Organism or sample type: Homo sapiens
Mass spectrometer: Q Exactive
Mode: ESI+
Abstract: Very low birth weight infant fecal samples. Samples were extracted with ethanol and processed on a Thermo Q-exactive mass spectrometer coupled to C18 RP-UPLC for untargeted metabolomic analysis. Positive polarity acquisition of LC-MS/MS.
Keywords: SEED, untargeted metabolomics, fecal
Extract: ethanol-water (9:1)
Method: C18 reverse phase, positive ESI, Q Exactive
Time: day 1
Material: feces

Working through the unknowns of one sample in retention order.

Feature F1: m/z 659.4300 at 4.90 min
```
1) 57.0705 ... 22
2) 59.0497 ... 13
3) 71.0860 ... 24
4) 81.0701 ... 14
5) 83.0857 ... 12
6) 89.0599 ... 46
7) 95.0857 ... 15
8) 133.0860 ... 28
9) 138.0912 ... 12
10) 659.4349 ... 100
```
By mass alone: 95.0857 C7H11+, 89.0599 C4H9O2+, 83.0857 C6H11+, 81.0701 C6H9+, 71.0860 C5H11+, 59.0497 C3H7O+, 57.0705 C4H9+. Possible markers: 89.0599 (polyethylene glycol unit). No formula scored well. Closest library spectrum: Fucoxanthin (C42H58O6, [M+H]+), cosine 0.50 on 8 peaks; too weak to name it.

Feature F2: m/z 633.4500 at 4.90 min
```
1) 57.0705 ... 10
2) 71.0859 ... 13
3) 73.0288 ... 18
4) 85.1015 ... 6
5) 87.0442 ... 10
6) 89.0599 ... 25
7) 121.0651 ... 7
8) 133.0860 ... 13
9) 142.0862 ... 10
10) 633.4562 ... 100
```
Ion C32H66NaO10+, likely [M+Na]+ of C32H66O10; structure open. Likely class: Organooxygen compounds. This ion alone may not settle the call.
Assigned peaks: m/z 633.4562 C32H66NaO10+ (precursor); m/z 133.0860 C6H13O3+; m/z 121.0651 C8H9O+; m/z 89.0599 C4H9O2+; m/z 87.0442 C4H7O2+; m/z 85.1015 C6H13+; m/z 73.0288 C3H5O2+; m/z 71.0859 C5H11+; m/z 57.0705 C4H9+

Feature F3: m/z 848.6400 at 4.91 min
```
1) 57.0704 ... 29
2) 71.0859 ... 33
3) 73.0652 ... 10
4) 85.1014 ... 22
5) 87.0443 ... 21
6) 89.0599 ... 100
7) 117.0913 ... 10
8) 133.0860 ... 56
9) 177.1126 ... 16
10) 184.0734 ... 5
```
By mass alone: 89.0599 C4H9O2+, 87.0443 C4H7O2+, 85.1014 C6H13+, 71.0859 C5H11+, 57.0704 C4H9+. Possible markers: 89.0599 (polyethylene glycol unit). No formula scored well. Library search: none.

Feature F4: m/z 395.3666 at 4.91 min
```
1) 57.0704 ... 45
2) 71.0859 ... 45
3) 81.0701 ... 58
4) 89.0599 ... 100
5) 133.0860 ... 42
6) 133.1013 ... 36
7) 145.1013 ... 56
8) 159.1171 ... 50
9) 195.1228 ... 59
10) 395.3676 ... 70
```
Ion formula probably C29H47+.
Assigned peaks: m/z 395.3676 C29H47+ (precursor); m/z 159.1171 C12H15+; m/z 145.1013 C11H13+; m/z 133.1013 C10H13+; m/z 81.0701 C6H9+; m/z 71.0859 C5H11+; m/z 57.0704 C4H9+

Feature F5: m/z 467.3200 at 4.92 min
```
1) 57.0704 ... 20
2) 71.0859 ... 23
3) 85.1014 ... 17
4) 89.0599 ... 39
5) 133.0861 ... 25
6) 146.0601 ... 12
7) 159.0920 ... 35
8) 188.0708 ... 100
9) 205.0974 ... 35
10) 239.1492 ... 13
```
By mass alone: 159.0920 C10H11N2+, 89.0599 C4H9O2+, 85.1014 C6H13+, 71.0859 C5H11+, 57.0704 C4H9+. Possible markers: 159.0920 (tryptophan immonium), 89.0599 (polyethylene glycol unit). No formula scored well. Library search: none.

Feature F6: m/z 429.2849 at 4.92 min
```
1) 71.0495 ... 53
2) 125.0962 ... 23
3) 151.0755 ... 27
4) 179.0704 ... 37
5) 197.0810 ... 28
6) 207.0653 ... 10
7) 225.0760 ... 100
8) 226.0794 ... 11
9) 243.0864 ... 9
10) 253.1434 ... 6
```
Ion C23H41O7+, likely [M+H]+ of C23H40O7; structure open.
Assigned peaks: m/z 253.1434 C14H21O4+ (loss of C9H20O3); m/z 243.0864 C11H15O6+ (loss of C12H26O); m/z 225.0760 C11H13O5+; m/z 207.0653 C11H11O4+; m/z 197.0810 C10H13O4+; m/z 179.0704 C10H11O3+; m/z 151.0755 C9H11O2+; m/z 125.0962 C8H13O+; m/z 71.0495 C4H7O+

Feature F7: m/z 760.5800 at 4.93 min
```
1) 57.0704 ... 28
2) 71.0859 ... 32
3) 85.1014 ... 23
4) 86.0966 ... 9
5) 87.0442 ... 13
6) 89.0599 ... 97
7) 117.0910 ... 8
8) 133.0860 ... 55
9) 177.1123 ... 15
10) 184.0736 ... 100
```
By mass alone: 89.0599 C4H9O2+, 87.0442 C4H7O2+, 86.0966 C5H12N+, 85.1014 C6H13+, 71.0859 C5H11+, 57.0704 C4H9+. Possible markers: 89.0599 (polyethylene glycol unit). No formula scored well. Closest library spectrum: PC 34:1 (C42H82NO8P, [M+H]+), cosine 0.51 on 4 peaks; too weak to name it.

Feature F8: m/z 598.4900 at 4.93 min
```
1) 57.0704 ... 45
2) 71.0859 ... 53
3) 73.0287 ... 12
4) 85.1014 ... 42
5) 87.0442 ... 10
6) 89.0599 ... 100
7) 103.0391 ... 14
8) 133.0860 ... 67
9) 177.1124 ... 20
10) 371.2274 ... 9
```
[M+NH4]+ of C31H64O9; a weak lead is CCCCCCCCCCCCCCCOCCOCCOCCOCCOCCOCCOCCOCCO or something close to it. Likely class: Organooxygen compounds.
Assigned peaks: m/z 371.2274 C16H35O9+; m/z 103.0391 C4H7O3+; m/z 87.0442 C4H7O2+; m/z 85.1014 C6H13+; m/z 73.0287 C3H5O2+; m/z 71.0859 C5H11+; m/z 57.0704 C4H9+
Possible structures for C31H64O9 [M+NH4]+ (probability): CCCCCCCCCCCCCCCOCCOCCOCCOCCOCCOCCOCCOCCO, p=0.64; not listed, p=0.36

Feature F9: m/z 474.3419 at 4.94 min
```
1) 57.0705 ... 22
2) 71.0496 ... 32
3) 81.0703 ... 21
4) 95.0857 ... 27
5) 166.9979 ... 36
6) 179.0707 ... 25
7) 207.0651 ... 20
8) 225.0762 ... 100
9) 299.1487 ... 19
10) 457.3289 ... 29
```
By mass alone: 95.0857 C7H11+, 81.0703 C6H9+, 57.0705 C4H9+. No formula scored well. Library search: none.

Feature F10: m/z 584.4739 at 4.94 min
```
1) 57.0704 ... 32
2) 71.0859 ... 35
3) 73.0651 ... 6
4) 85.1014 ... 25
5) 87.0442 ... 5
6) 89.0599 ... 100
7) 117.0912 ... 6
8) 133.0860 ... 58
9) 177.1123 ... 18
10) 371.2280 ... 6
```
[M+NH4]+ of C30H62O9; a weak lead is CCCCCCCCCCCCCCOCCOCCOCCOCCOCCOCCOCCOCCO or something close to it. Likely class: Organooxygen compounds.
Assigned peaks: m/z 371.2280 C16H35O9+; m/z 177.1123 C8H17O4+; m/z 133.0860 C6H13O3+; m/z 117.0912 C6H13O2+; m/z 89.0599 C4H9O2+; m/z 87.0442 C4H7O2+; m/z 85.1014 C6H13+; m/z 73.0651 C4H9O+; m/z 71.0859 C5H11+; m/z 57.0704 C4H9+
Possible structures for C30H62O9 [M+NH4]+ (probability): CCCCCCCCCCCCCCOCCOCCOCCOCCOCCOCCOCCOCCO, p=0.51; not listed, p=0.49

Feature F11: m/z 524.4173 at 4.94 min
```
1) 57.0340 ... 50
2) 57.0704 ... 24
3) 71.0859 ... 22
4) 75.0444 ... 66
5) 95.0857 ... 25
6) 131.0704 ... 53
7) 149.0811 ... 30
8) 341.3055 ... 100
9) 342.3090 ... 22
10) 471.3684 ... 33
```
Ion C27H58NO8+, likely [M+NH4]+ of C27H54O8; structure open. Likely class: Glycerolipids.
Assigned peaks: m/z 471.3684 C27H51O6+ (loss of 2 H2O + NH3); m/z 149.0811 C6H13O4+; m/z 131.0704 C6H11O3+; m/z 95.0857 C7H11+; m/z 75.0444 C3H7O2+; m/z 71.0859 C5H11+; m/z 57.0704 C4H9+; m/z 57.0340 C3H5O+
Possible structures for C27H54O8 [M+NH4]+ (probability): CCCCCCCCCCCCCCCCCC(=O)OCC(O)COCC(O)COCC(O)CO, p=0.43; CC(C)CCCCCCCCCCCCCCC(=O)OCC(O)COCC(O)COCC(O)CO, p=0.04; 1,3-bis(2,3-dihydroxypropoxy)propan-2-yl octadecanoate, CCCCCCCCCCCCCCCCCC(=O)OC(COCC(O)CO)COCC(O)CO, p=0.03; not listed, p=0.50

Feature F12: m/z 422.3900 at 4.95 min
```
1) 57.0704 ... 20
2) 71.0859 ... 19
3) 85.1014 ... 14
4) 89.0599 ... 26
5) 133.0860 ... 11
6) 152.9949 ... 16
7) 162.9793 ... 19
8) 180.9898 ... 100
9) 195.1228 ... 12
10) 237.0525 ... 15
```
By mass alone: 89.0599 C4H9O2+, 85.1014 C6H13+, 71.0859 C5H11+, 57.0704 C4H9+. Possible markers: 89.0599 (polyethylene glycol unit). No formula scored well. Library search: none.

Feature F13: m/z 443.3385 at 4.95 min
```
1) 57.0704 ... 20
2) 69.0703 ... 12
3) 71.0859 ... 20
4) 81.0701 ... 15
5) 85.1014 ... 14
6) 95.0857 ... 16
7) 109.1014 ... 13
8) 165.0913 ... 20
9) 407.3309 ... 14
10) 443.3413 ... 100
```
By mass alone: 109.1014 C8H13+, 95.0857 C7H11+, 85.1014 C6H13+, 81.0701 C6H9+, 71.0859 C5H11+, 69.0703 C5H9+, 57.0704 C4H9+. Candidate ion formulas, none certain: C25H47O6+ (score 0.37, explains 90%). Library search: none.

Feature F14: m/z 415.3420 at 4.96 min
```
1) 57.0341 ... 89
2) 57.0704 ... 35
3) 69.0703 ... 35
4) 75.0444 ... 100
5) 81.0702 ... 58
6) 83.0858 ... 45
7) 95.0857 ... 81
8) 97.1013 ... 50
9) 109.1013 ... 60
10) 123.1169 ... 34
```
Ion C24H47O5+, likely [M+H]+ of C24H46O5; structure open. Likely class: Glycerolipids.
Assigned peaks: m/z 123.1169 C9H15+; m/z 109.1013 C8H13+; m/z 97.1013 C7H13+; m/z 95.0857 C7H11+; m/z 83.0858 C6H11+; m/z 81.0702 C6H9+; m/z 75.0444 C3H7O2+; m/z 69.0703 C5H9+; m/z 57.0704 C4H9+; m/z 57.0341 C3H5O+
Possible structures for C24H48O6 [M+H-H2O]+ (probability): 3-(2,3-Dihydroxypropoxy)-2-hydroxypropyl stearate, CCCCCCCCCCCCCCCCCC(=O)OCC(O)COCC(O)CO, p=0.11; [2-(2,3-dihydroxypropoxy)-3-hydroxypropyl] octadecanoate, CCCCCCCCCCCCCCCCCC(=O)OCC(CO)OCC(O)CO, p=0.03; not listed, p=0.86

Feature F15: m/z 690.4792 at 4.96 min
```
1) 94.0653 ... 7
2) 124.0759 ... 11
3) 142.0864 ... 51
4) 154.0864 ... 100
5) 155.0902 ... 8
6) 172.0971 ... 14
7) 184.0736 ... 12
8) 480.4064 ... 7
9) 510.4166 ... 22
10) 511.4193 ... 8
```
Losses from the precursor: C6H12O6 to 510.4166. By mass alone: 94.0653 C6H8N+. No formula scored well. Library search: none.

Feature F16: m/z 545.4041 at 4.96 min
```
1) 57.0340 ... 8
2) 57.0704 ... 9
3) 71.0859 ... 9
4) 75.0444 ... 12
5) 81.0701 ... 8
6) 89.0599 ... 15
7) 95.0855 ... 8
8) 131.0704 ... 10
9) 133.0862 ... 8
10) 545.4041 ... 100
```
By mass alone: 95.0855 C7H11+, 89.0599 C4H9O2+, 81.0701 C6H9+, 75.0444 C3H7O2+, 71.0859 C5H11+, 57.0704 C4H9+, 57.0340 C3H5O+. Possible markers: 89.0599 (polyethylene glycol unit). No formula scored well. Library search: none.

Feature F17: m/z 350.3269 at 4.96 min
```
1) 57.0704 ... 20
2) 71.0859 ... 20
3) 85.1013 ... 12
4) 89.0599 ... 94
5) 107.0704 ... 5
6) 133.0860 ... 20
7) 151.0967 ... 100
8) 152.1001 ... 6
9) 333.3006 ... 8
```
[M+NH4]+ of C19H40O4; a weak lead is 2-[2-(2-tridecoxyethoxy)ethoxy]ethanol, CCCCCCCCCCCCCOCCOCCOCCO or something close to it. Likely class: Organooxygen compounds.
Assigned peaks: m/z 333.3006 C19H41O4+ (loss of NH3); m/z 151.0967 C6H15O4+ (loss of C13H29N); m/z 107.0704 C4H11O3+; m/z 85.1013 C6H13+; m/z 71.0859 C5H11+; m/z 57.0704 C4H9+
Possible structures for C19H40O4 [M+NH4]+ (probability): 2-[2-(2-tridecoxyethoxy)ethoxy]ethanol, CCCCCCCCCCCCCOCCOCCOCCO, p=0.59; 2-[2-[2-(11-methyldodecoxy)ethoxy]ethoxy]ethanol, CC(C)CCCCCCCCCCOCCOCCOCCO, p=0.07; not listed, p=0.34

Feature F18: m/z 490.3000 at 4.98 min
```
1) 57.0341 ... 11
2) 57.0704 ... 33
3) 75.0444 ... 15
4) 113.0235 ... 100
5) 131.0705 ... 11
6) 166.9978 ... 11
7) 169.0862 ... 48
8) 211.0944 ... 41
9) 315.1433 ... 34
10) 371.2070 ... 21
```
Ion C24H44NO9+, likely [M+NH4]+ of C24H40O9; structure open. Likely class: Carboxylic acids and derivatives. A better scan would help confirm this.
Assigned peaks: m/z 371.2070 C19H31O7+ (loss of C5H13NO2); m/z 315.1433 C15H23O7+ (loss of C9H21NO2); m/z 169.0862 C9H13O3+; m/z 131.0705 C6H11O3+; m/z 113.0235 C5H5O3+; m/z 75.0444 C3H7O2+; m/z 57.0704 C4H9+; m/z 57.0341 C3H5O+

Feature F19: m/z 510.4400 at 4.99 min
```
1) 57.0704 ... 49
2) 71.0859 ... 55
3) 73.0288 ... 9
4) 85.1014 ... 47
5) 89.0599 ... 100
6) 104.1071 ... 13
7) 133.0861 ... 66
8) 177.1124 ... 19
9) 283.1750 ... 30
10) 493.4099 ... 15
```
[M+NH4]+ of C27H56O7; a weak lead is CCCCCCCCCCCCCCCOCCOCCOCCOCCOCCOCCO or something close to it. A better scan would help confirm this.
Assigned peaks: m/z 493.4099 C27H57O7+ (loss of NH3); m/z 283.1750 C12H27O7+; m/z 85.1014 C6H13+; m/z 73.0288 C3H5O2+; m/z 71.0859 C5H11+; m/z 57.0704 C4H9+
Possible structures for C27H56O7 [M+NH4]+ (probability): CCCCCCCCCCCCCCCOCCOCCOCCOCCOCCOCCO, p=0.26; CCCCCCCCCCCCOCCOCCOCCOCCOCCOCCOC(C)C, p=0.04; not listed, p=0.70

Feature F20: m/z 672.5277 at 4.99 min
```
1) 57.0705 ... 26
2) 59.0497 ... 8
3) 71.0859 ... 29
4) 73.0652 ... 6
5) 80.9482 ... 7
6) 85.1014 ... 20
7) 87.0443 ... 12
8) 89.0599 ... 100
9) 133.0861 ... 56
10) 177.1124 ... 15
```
[M+NH4]+ of C34H70O11; a weak lead is CCCCCCCCCCCCCCOCCOCCOCCOCCOCCOCCOCCOCCOCCOCCO or something close to it. Likely class: Organooxygen compounds.
Assigned peaks: m/z 177.1124 C8H17O4+; m/z 133.0861 C6H13O3+; m/z 89.0599 C4H9O2+; m/z 87.0443 C4H7O2+; m/z 85.1014 C6H13+; m/z 73.0652 C4H9O+; m/z 71.0859 C5H11+; m/z 59.0497 C3H7O+; m/z 57.0705 C4H9+
Possible structures for C34H70O11 [M+NH4]+ (probability): CCCCCCCCCCCCCCOCCOCCOCCOCCOCCOCCOCCOCCOCCOCCO, p=0.58; not listed, p=0.42

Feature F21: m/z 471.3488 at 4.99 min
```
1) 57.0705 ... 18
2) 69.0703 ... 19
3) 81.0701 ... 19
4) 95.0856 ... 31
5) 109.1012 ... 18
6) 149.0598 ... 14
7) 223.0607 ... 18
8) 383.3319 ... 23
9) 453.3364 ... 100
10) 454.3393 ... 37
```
Ion C30H47O4+, likely [M+H]+ of C30H46O4; structure open. Likely class: Prenol lipids. A better scan would help confirm this.
Assigned peaks: m/z 453.3364 C30H45O3+ (loss of H2O); m/z 383.3319 C27H43O+ (loss of C3H4O3); m/z 149.0598 C9H9O2+; m/z 109.1012 C8H13+; m/z 95.0856 C7H11+; m/z 81.0701 C6H9+; m/z 69.0703 C5H9+; m/z 57.0705 C4H9+

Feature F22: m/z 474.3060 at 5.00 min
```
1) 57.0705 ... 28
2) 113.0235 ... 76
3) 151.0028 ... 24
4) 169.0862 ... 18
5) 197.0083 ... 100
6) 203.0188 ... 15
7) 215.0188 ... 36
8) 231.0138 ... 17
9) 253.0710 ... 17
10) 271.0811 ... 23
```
Ion formula probably C24H44NO8+.
Assigned peaks: m/z 253.0710 C12H13O6+; m/z 231.0138 C8H7O8+; m/z 215.0188 C8H7O7+; m/z 203.0188 C7H7O7+; m/z 197.0083 C8H5O6+; m/z 169.0862 C9H13O3+; m/z 113.0235 C5H5O3+; m/z 57.0705 C4H9+
Possible structures for C24H40O8 [M+NH4]+ (probability): CC(C)COC(=O)C1C(C(=O)OCC(C)C)C(C(=O)OCC(C)C)C1C(=O)OCC(C)C, p=0.23; not listed, p=0.77

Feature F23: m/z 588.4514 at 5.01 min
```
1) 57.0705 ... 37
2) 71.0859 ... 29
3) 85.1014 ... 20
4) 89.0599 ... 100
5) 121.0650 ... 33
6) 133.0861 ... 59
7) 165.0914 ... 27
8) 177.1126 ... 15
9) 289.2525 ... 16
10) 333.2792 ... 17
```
[M+NH4]+ of C32H58O8; a weak lead is CCCCCCCCCCCCc1ccc(OCCOCCOCCOCCOCCOCCOCCO)cc1 or something close to it.
Assigned peaks: m/z 289.2525 C20H33O+; m/z 165.0914 C10H13O2+; m/z 121.0650 C8H9O+; m/z 85.1014 C6H13+; m/z 71.0859 C5H11+; m/z 57.0705 C4H9+
Possible structures for C32H58O8 [M+NH4]+ (probability): CCCCCCCCCCCCc1ccc(OCCOCCOCCOCCOCCOCCOCCO)cc1, p=0.09; CCCCCCCCCCC(C)c1ccc(OCCOCCOCCOCCOCCOCCOCCO)cc1 (in silico), p=0.03; not listed, p=0.88

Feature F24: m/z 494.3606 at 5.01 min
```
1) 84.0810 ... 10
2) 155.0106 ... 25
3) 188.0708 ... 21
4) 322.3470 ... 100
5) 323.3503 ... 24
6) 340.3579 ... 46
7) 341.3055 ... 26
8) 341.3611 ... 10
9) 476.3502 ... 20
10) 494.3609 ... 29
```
Ion formula probably C30H49NNaO3+. This ion alone may not settle the call.
Assigned peaks: m/z 494.3609 C30H49NNaO3+ (precursor); m/z 476.3502 C30H47NNaO2+ (loss of H2O); m/z 341.3055 C21H41O3+ (loss of C9H8NNa); m/z 340.3579 C22H46NO+ (loss of C8H3NaO2); m/z 322.3470 C22H44N+ (loss of C8H5NaO3); m/z 188.0708 C11H10NO2+; m/z 84.0810 C5H10N+

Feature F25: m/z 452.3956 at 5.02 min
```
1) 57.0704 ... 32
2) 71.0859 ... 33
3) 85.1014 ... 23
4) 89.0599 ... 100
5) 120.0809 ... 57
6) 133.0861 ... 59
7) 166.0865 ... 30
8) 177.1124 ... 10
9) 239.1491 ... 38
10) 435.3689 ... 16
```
Ion formula probably C24H54NO6+.
Assigned peaks: m/z 435.3689 C24H51O6+ (loss of NH3); m/z 239.1491 C10H23O6+; m/z 85.1014 C6H13+; m/z 71.0859 C5H11+; m/z 57.0704 C4H9+

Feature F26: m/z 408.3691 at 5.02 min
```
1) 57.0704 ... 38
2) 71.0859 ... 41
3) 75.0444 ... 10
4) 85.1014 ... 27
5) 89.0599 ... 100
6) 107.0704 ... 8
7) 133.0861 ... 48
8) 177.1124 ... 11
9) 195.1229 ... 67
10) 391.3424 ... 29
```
[M+NH4]+ of C22H46O5; a weak lead is 2-[2-[2-(2-tetradecoxyethoxy)ethoxy]ethoxy]ethanol, CCCCCCCCCCCCCCOCCOCCOCCOCCO or something close to it. Likely class: Organooxygen compounds.
Assigned peaks: m/z 391.3424 C22H47O5+ (loss of NH3); m/z 195.1229 C8H19O5+; m/z 107.0704 C4H11O3+; m/z 85.1014 C6H13+; m/z 75.0444 C3H7O2+; m/z 71.0859 C5H11+; m/z 57.0704 C4H9+
Possible structures for C22H46O5 [M+NH4]+ (probability): 2-[2-[2-(2-tetradecoxyethoxy)ethoxy]ethoxy]ethanol, CCCCCCCCCCCCCCOCCOCCOCCOCCO, p=0.69; not listed, p=0.31

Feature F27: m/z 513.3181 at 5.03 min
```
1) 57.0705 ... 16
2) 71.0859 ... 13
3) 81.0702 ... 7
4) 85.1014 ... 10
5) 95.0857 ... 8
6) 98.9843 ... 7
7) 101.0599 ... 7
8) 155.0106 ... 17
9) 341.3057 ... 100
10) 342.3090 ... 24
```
Likely the lipid LPG 18:0 (C24H49O9P, [M+H]+).
Assigned peaks: m/z 341.3057 C21H41O3+ (loss of C3H9O6P); m/z 155.0106 C3H8O5P+; m/z 101.0599 C5H9O2+; m/z 98.9843 H4O4P+; m/z 95.0857 C7H11+; m/z 85.1014 C6H13+; m/z 81.0702 C6H9+; m/z 71.0859 C5H11+; m/z 57.0705 C4H9+

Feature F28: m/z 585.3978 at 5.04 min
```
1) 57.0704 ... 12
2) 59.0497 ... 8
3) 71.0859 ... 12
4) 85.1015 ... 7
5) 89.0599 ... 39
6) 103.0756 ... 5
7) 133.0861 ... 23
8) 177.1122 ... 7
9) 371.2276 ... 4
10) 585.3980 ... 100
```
Ion formula probably C30H58NaO9+. The call may need more than this one scan.
Assigned peaks: m/z 585.3980 C30H58NaO9+ (precursor); m/z 371.2276 C16H35O9+; m/z 177.1122 C8H17O4+; m/z 133.0861 C6H13O3+; m/z 103.0756 C5H11O2+; m/z 89.0599 C4H9O2+; m/z 85.1015 C6H13+; m/z 71.0859 C5H11+; m/z 59.0497 C3H7O+; m/z 57.0704 C4H9+
Possible structures for C30H58O9 [M+Na]+ (probability): CCCCCCCCCCCCCCCCCC(=O)OCCOCCOCCOCCOCCOCC(=O)O, p=0.41; not listed, p=0.59

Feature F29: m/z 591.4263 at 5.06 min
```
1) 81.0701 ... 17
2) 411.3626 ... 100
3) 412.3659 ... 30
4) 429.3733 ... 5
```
[M+H]+ of C35H58O7; a weak lead is CCC(CCC(C)C1CCC2C3C(=O)C=C4CC(OC5OC(CO)C(O)C(O)C5O)CCC4(C)C3CCC12C)C(C)C or something close to it. Likely class: Steroids and steroid derivatives.
Assigned peaks: m/z 429.3733 C29H49O2+ (loss of C6H10O5); m/z 411.3626 C29H47O+ (loss of C6H12O6); m/z 81.0701 C6H9+
Possible structures for C35H58O7 [M+H]+ (probability): CCC(CCC(C)C1CCC2C3C(=O)C=C4CC(OC5OC(CO)C(O)C(O)C5O)CCC4(C)C3CCC12C)C(C)C, p=0.67; not listed, p=0.33

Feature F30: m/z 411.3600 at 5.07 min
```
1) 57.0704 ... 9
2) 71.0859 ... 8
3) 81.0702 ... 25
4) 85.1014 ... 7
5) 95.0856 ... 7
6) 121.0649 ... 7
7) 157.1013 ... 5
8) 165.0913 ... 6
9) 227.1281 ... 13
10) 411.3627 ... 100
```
Ion formula probably C29H47O+.
Assigned peaks: m/z 411.3627 C29H47O+ (precursor); m/z 157.1013 C12H13+; m/z 121.0649 C8H9O+; m/z 95.0856 C7H11+; m/z 85.1014 C6H13+; m/z 81.0702 C6H9+; m/z 71.0859 C5H11+; m/z 57.0704 C4H9+
Possible structures for C29H46O [M+H]+ (probability): Stigmasta-3,5-dien-7-one, CCC(CCC(C)C1CCC2C3C(=O)C=C4C=CCCC4(C)C3CCC12C)C(C)C, p=0.34; CCC(CCC(C)C1CCC2C3=CC=C4CC(O)C=CC4(C)C3CCC21C)C(C)C, p=0.04; not listed, p=0.62

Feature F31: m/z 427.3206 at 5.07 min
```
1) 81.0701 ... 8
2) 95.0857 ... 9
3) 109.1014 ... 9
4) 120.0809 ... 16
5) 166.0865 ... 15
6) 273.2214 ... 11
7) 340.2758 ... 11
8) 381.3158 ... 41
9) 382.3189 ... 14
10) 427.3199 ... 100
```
Losses from the precursor: CH2O2 to 381.3158. By mass alone: 120.0809 C8H10N+, 109.1014 C8H13+, 95.0857 C7H11+, 81.0701 C6H9+. Possible markers: 120.0809 (phenylalanine immonium). No formula scored well. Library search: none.

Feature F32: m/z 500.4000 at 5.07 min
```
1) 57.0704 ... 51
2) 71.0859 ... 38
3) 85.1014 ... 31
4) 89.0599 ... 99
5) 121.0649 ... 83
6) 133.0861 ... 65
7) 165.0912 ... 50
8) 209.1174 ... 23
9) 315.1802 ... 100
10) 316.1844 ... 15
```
By mass alone: 89.0599 C4H9O2+, 85.1014 C6H13+, 71.0859 C5H11+, 57.0704 C4H9+. Possible markers: 89.0599 (polyethylene glycol unit). No formula scored well. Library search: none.

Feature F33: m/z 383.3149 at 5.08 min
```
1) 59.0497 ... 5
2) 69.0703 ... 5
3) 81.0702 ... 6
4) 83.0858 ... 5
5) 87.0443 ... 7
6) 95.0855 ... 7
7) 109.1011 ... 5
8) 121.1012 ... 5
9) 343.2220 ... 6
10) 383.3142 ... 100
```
By mass alone: 121.1012 C9H13+, 109.1011 C8H13+, 95.0855 C7H11+, 87.0443 C4H7O2+, 83.0858 C6H11+, 81.0702 C6H9+, 69.0703 C5H9+, 59.0497 C3H7O+. No formula scored well. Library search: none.

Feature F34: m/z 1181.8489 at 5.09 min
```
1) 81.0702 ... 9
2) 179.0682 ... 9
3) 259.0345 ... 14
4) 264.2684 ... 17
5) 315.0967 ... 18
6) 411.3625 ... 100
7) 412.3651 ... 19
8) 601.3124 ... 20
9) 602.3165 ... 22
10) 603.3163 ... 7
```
Ion formula probably C70H117O14+. This ion alone may not settle the call. Some main peaks are unassigned, so the spectrum may be mixed.
